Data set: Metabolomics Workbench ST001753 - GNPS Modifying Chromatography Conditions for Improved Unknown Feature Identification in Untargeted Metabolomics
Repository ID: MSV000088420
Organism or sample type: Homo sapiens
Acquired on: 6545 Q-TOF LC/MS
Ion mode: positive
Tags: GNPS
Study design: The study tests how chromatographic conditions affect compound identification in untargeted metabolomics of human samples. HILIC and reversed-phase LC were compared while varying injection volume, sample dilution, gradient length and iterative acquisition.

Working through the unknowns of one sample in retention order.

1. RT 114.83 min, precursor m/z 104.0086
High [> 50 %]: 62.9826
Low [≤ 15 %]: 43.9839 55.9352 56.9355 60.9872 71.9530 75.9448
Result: Likely inorganic or metal-containing ion. Estimated probability 0.80.

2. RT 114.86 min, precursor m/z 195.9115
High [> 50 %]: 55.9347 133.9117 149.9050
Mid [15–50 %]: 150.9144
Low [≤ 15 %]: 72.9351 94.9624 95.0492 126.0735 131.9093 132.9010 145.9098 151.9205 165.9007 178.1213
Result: Likely inorganic or metal-containing ion. Estimated probability 0.80.

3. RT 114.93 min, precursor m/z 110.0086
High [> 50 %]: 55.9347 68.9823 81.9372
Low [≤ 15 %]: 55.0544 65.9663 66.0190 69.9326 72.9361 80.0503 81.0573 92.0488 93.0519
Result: Likely inorganic or metal-containing ion. Estimated probability 0.80.

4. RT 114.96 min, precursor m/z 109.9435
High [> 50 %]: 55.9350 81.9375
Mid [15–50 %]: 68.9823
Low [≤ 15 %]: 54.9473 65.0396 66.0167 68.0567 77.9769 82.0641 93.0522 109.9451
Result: Likely inorganic or metal-containing ion. Estimated probability 0.80.

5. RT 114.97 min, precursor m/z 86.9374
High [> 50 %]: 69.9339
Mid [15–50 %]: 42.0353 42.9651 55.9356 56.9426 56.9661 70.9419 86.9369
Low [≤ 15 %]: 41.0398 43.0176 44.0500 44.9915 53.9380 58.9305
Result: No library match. No formula scored well.

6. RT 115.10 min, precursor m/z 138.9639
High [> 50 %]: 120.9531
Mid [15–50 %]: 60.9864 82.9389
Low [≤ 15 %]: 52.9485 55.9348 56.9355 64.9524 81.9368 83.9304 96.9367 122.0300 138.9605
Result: Likely inorganic or metal-containing ion. Estimated probability 0.80.

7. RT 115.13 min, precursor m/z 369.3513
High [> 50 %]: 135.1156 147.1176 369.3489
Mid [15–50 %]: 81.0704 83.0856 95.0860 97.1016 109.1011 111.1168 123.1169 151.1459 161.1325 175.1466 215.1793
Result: Tentatively 5-beta-cholestan-3-beta,6-beta-diol, CC(C)CCCC(C)C1CCC2C3CC(O)C4CC(O)CCC4(C)C3CCC12C or a related isomer (C27H48O2, [M+H-2H2O]+). Likely class: Steroids and steroid derivatives. Estimated probability 0.66.
Fragment ions: 81.0704 C6H9+ | 83.0856 C6H11+ | 95.0860 C7H11+ | 97.1016 C7H13+ | 109.1011 C8H13+ | 111.1168 C8H15+ | 123.1169 C9H15+ | 135.1156 C10H15+ | 161.1325 C12H17+ | 215.1793 C16H23+ | 369.3489 C27H45+ (precursor)

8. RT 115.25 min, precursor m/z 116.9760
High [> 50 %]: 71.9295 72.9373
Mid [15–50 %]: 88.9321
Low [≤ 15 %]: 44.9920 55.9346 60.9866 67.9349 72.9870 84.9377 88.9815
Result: Likely inorganic or metal-containing ion. Estimated probability 0.80.

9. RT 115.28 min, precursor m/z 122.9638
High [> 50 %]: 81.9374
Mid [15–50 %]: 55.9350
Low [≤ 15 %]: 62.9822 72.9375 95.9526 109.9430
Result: Likely inorganic or metal-containing ion. Estimated probability 0.80.

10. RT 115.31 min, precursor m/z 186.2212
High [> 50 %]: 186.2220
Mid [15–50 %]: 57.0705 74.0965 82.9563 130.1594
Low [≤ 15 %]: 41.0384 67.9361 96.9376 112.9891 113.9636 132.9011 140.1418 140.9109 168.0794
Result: Composition C12H28N+; not identified further.

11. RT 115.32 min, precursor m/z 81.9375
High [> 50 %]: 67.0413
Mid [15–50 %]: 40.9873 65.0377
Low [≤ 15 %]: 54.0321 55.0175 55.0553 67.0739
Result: Likely inorganic or metal-containing ion. A better scan would help confirm this. Estimated probability 0.78.

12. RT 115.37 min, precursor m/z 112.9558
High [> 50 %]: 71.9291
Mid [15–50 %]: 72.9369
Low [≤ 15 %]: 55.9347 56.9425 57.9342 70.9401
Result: Likely inorganic or metal-containing ion. Estimated probability 0.80.

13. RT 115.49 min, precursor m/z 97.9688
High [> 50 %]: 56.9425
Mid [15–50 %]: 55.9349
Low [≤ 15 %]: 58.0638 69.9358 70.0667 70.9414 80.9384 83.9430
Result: Likely inorganic or metal-containing ion. Estimated probability 0.80.

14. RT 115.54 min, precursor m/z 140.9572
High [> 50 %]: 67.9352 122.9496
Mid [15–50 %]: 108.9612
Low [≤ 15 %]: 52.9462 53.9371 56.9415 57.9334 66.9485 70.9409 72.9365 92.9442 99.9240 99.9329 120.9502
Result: Likely inorganic or metal-containing ion. Estimated probability 0.80.

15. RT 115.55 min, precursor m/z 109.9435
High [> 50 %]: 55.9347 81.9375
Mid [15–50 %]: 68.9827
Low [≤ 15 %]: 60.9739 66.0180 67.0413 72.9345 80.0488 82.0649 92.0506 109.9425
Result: Likely inorganic or metal-containing ion. Estimated probability 0.80.
